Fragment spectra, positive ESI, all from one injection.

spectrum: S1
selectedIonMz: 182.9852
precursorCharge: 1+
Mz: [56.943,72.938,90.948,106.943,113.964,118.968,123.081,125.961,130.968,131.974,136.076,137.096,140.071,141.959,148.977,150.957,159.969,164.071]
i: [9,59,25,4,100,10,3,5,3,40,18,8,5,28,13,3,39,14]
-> Reads as inorganic or metal-containing ion. (p = 0.80). Retention 2.1 min.

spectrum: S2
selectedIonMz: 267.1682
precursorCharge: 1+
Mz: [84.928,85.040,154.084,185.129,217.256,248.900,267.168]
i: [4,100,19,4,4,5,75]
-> Ion C12H24N2NaO3+, likely [M+Na]+ of C12H24N2O3; structure open. Likely class: Carboxylic acids and derivatives. This ion alone may not settle the call. (p = 0.83). Retention 2.1 min.
Assigned peaks: 85.040: C3H5N2O+ (C9H19NaO2 lost); 154.084: C6H13NNaO2+ (C6H11NO lost); 185.129: C9H17N2O2+ (C3H7NaO lost); 267.168: precursor

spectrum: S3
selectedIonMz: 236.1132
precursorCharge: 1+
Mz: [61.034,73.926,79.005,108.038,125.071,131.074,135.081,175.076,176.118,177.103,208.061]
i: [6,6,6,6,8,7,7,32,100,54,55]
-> By mass alone: 125.071 C6H9N2O+. Retention 2.2 min.

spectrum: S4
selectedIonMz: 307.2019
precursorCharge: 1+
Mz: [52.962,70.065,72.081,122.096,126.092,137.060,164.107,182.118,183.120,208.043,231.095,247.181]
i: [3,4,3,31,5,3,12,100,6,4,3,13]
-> Ion formula probably C17H27N2O3+. (p = 0.51). Retention 2.2 min.
Assigned peaks: 122.096: C8H12N+ (C9H15NO3 lost); 126.092: C7H12NO+ (C10H15NO2 lost); 164.107: C10H14NO+ (C7H13NO2 lost); 182.118: C10H16NO2+ (C7H11NO lost); 247.181: C15H23N2O+ (C2H4O2 lost)

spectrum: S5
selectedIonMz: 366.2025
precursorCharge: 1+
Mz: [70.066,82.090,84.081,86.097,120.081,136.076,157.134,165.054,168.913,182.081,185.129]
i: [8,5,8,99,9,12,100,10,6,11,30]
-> [M+H]+ of C18H27N3O5; a weak lead is Ala-Ile-Tyr, CCC(C)C(NC(=O)C(C)N)C(=O)NC(Cc1ccc(O)cc1)C(=O)O or something close to it. Likely class: Polypeptides. (p = 0.53). Retention 2.2 min.
Assigned peaks: 70.066: C4H8N+; 84.081: C5H10N+; 86.097: C5H12N+; 120.081: C8H10N+; 136.076: C8H10NO+; 157.134: C8H17N2O+; 165.054: C9H9O3+; 182.081: C9H12NO3+ (C9H16N2O2 lost); 185.129: C9H17N2O2+ (C9H11NO3 lost)
Possible structures for C18H27N3O5 [M+H]+ (probability): Ile-Ala-Tyr, CCC(C)C(N)C(=O)NC(C)C(=O)NC(Cc1ccc(O)cc1)C(=O)O (17%); Ala-Ile-Tyr, CCC(C)C(NC(=O)C(C)N)C(=O)NC(Cc1ccc(O)cc1)C(=O)O (10%); Leu-Ala-Tyr, CC(C)CC(N)C(=O)NC(C)C(=O)NC(Cc1ccc(O)cc1)C(=O)O (6%); something else (67%)

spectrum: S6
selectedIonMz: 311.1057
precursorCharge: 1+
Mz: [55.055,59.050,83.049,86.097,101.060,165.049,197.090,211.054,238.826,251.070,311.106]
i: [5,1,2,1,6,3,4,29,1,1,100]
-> Formula candidates: C14H19N2O4S+ 0.65. Top candidate: [M+H]+ of C14H18N2O4S. Under C14H19N2O4S+: fragments: 211.054 C9H11N2O2S+, 165.049 C8H9N2S+, 101.060 C5H9O2+, 83.049 C5H7O+, 55.055 C4H7+. Losses from the precursor: C6H10O4 to 165.049. Retention 2.2 min.

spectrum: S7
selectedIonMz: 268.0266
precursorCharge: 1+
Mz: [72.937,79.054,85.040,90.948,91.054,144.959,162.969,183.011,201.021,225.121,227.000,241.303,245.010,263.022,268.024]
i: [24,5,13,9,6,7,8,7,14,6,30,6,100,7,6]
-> Likely iron adduct ion: FeC10H14NO4+. (p = 0.87). Retention 2.2 min.

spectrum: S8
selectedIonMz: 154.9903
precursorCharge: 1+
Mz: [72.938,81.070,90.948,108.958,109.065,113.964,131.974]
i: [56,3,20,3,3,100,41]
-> Reads as inorganic or metal-containing ion. (p = 0.80). Retention 2.2 min.

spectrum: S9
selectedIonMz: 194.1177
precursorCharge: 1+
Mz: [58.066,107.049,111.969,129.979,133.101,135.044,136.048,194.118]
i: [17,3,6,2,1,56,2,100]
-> [M]+ of C11H16NO2; a weak lead is (4-carboxyphenyl)methyl-trimethylazanium, C[N+](C)(C)Cc1ccc(C(=O)O)cc1 or something close to it. (p = 0.52). Retention 2.2 min.
Assigned peaks: 58.066: C3H8N+ (C8H8O2 lost); 107.049: C7H7O+ (C4H9NO lost); 135.044: C8H7O2+ (C3H9N lost); 194.118: precursor
Possible structures for C11H16NO2 [M]+ (probability): (4-carboxyphenyl)methyl-trimethylazanium, C[N+](C)(C)Cc1ccc(C(=O)O)cc1 (48%); (3-carboxyphenyl)methyl-trimethylazanium, C[N+](C)(C)Cc1cccc(C(=O)O)c1 (6%); something else (46%)

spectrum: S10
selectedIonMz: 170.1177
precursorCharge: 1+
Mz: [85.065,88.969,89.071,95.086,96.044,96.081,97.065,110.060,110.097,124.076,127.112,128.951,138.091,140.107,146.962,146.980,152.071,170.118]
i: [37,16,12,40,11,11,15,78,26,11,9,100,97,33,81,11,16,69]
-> Ion C9H16NO2+, likely [M+H]+ of C9H15NO2; structure open. (p = 0.75). Retention 2.2 min.
Assigned peaks: 85.065: C5H9O+ (C4H7NO lost); 95.086: C7H11+ (C2H5NO2 lost); 96.044: C5H6NO+ (C4H10O lost); 96.081: C6H10N+ (C3H6O2 lost); 97.065: C6H9O+ (C3H7NO lost); 110.060: C6H8NO+ (C3H8O lost); 110.097: C7H12N+ (C2H4O2 lost); 124.076: C7H10NO+ (C2H6O lost); 127.112: C8H15O+ (HNCO lost); 138.091: C8H12NO+ (CH4O lost); 140.107: C8H14NO+ (CH2O lost); 170.118: precursor

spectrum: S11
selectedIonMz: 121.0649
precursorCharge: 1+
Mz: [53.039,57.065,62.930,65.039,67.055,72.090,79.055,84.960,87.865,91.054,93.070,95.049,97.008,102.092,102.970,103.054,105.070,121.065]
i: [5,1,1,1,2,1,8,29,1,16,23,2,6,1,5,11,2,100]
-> Ion formula C8H9O+; adduct and structure open. (p = 1.00). Retention 2.2 min.
Assigned peaks: 53.039: C4H5+ (C4H4O lost); 67.055: C5H7+ (C3H2O lost); 79.055: C6H7+ (C2H2O lost); 91.054: C7H7+ (CH2O lost); 93.070: C7H9+ (CO lost); 95.049: C6H7O+ (C2H2 lost); 103.054: C8H7+ (H2O lost); 121.065: precursor

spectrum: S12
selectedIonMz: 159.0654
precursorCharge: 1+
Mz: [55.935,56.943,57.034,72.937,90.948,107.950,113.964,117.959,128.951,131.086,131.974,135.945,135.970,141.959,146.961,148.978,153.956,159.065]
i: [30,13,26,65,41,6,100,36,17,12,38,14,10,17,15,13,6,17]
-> Ion formula probably C7H11O4+. The call may need more than this one scan. Much of the strong signal is not assigned to this ion. Retention 2.2 min.

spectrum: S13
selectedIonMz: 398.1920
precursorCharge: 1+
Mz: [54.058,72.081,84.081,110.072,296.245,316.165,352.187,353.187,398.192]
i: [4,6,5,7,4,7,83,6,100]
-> Formula candidates: C18H28N3O7+ 0.85. Top candidate: [M+H]+ of C18H27N3O7. Under C18H28N3O7+: main product ions: 352.187 C17H26N3O5+, 316.165 C17H22N3O3+, 110.072 C5H8N3+, 84.081 C5H10N+, 72.081 C4H10N+. Losses from the precursor: CH2O2 to 352.187. Retention 2.2 min.

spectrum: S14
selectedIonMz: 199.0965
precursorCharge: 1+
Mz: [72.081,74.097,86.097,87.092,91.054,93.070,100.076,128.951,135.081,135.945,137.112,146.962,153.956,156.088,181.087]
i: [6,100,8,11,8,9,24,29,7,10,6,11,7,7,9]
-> Ion formula probably C10H15O4+. This scan alone may not settle the call. Much of the strong signal is not assigned to this ion. Retention 2.2 min.

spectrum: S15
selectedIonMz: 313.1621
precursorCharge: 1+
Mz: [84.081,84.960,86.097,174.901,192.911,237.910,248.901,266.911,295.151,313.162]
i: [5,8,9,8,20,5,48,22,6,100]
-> Losses from the precursor: H2O to 295.151. By mass alone: 86.097 C5H12N+, 84.081 C5H10N+. Retention 2.3 min.

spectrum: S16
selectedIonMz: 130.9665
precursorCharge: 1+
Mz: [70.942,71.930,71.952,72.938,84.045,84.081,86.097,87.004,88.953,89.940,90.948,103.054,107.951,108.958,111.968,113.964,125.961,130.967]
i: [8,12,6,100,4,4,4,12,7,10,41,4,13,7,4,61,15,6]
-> Reads as inorganic or metal-containing ion. (p = 0.80). Retention 2.3 min.

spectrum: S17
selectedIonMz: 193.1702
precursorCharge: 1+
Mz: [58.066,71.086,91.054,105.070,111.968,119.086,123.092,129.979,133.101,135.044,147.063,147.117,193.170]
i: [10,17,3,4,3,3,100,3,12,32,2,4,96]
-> Ion formula probably C12H21N2+. (p = 0.88). Retention 2.3 min.
Assigned peaks: 58.066: C3H8N+ (C9H13N lost); 71.086: C5H11+ (C7H10N2 lost); 123.092: C7H11N2+ (C5H10 lost); 133.101: C10H13+ (C2H8N2 lost); 147.117: C11H15+ (CH6N2 lost); 193.170: precursor

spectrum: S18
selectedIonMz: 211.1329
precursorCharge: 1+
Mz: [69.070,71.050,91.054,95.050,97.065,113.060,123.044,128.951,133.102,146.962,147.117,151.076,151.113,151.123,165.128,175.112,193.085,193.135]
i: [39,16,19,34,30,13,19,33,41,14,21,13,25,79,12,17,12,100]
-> Ion formula C12H19O3+; adduct and structure open. This scan alone may not settle the call. (p = 0.98). Retention 2.3 min.
Assigned peaks: 69.070: C5H9+ (C7H10O3 lost); 71.050: C4H7O+ (C8H12O2 lost); 91.054: C7H7+ (C5H12O3 lost); 95.050: C6H7O+ (C6H12O2 lost); 97.065: C6H9O+ (C6H10O2 lost); 113.060: C6H9O2+ (C6H10O lost); 123.044: C7H7O2+ (C5H12O lost); 133.102: C10H13+ (C2H6O3 lost); 147.117: C11H15+ (CH2O2 + H2O lost); 151.076: C9H11O2+ (C3H8O lost); 151.113: C10H15O+ (C2H4O2 lost); 165.128: C11H17O+ (CH2O2 lost); 175.112: C12H15O+ (2 H2O lost)

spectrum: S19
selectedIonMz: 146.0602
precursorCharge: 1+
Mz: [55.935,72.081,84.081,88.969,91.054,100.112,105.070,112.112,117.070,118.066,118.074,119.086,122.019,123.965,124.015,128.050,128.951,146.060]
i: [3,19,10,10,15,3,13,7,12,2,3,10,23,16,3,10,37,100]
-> Ion formula probably C9H8NO+. Retention 2.3 min.

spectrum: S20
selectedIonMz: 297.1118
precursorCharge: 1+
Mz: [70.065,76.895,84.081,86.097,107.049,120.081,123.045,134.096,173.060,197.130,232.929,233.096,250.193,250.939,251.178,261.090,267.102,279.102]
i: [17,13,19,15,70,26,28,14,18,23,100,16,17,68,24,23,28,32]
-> Losses from the precursor: H2O to 279.102, CH2O to 267.102, CH2O2 + H2O to 233.096. By mass alone: 134.096 C9H12N+, 123.045 C7H7O2+, 120.081 C8H10N+, 107.049 C7H7O+, 86.097 C5H12N+, 84.081 C5H10N+, 70.065 C4H8N+. Retention 2.3 min.

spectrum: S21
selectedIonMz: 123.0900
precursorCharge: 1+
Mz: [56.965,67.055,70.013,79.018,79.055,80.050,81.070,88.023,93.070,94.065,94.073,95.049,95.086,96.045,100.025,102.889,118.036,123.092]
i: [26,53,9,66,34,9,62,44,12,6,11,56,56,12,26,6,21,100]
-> By mass alone: 95.086 C7H11+, 94.065 C6H8N+, 80.050 C5H6N+, 79.055 C6H7+. Retention 2.3 min.

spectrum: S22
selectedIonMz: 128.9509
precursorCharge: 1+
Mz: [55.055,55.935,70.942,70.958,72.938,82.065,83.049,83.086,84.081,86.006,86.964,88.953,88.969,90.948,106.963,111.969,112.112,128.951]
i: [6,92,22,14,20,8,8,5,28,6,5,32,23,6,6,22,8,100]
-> Reads as inorganic or metal-containing ion. (p = 0.80). Retention 2.3 min.

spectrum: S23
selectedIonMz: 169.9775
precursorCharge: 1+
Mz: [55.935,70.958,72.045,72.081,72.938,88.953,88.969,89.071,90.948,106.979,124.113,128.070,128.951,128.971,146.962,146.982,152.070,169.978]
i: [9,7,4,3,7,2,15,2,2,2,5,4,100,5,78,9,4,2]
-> Reads as inorganic or metal-containing ion. (p = 0.80). Retention 2.3 min.

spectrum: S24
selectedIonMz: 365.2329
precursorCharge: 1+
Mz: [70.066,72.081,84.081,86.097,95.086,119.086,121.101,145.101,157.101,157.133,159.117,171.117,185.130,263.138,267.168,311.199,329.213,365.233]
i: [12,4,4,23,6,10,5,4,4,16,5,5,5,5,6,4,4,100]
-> Losses from the precursor: 2 H2O to 329.213. By mass alone: 171.117 C13H15+, 159.117 C12H15+, 157.101 C12H13+, 145.101 C11H13+, 121.101 C9H13+, 119.086 C9H11+, 95.086 C7H11+, 86.097 C5H12N+, 84.081 C5H10N+, 72.081 C4H10N+, 70.066 C4H8N+. Retention 2.3 min.

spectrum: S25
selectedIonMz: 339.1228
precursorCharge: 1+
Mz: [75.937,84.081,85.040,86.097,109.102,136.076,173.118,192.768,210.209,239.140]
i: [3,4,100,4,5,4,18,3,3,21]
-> Formula candidates: C12H23N2O7S+ 0.14. By mass alone: 173.118 C9H17O3+, 85.040 C3H5N2O+. Retention 2.3 min.

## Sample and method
Source: Rattus norvegicus
MS platform: Q Exactive
Preparation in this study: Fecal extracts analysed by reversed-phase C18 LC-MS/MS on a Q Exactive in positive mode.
Treatment: prebiotic diet
Material: feces
Setting: normal light-dark cycle
Dataset: ONR Primary - Rat - fecal
